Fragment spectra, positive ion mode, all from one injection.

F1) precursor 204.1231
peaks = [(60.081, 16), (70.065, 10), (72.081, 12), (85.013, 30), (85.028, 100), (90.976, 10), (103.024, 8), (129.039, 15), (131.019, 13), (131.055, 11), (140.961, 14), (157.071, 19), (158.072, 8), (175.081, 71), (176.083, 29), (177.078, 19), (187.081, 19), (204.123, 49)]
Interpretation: Ion formula probably C9H18NO4+. tR 70 s.

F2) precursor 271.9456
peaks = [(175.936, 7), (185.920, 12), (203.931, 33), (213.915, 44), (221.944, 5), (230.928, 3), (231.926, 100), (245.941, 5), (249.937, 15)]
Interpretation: Likely inorganic or metal-containing ion. Estimated probability 0.80. tR 71 s.

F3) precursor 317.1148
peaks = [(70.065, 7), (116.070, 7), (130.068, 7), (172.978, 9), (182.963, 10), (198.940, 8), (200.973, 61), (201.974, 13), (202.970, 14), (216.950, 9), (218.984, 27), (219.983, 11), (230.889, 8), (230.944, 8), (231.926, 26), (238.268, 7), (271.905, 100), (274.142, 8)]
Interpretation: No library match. No confident formula. By mass alone: 116.070 C5H10NO2+, 70.065 C4H8N+. tR 72 s.

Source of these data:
Listed for the study as a whole: Bacteria, Fungi
Acquired on: Q Exactive Plus
Material: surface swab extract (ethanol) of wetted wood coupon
Extract: ethanol swab extract
Method: reverse phase LC-MS/MS, Q Exactive Plus
Project: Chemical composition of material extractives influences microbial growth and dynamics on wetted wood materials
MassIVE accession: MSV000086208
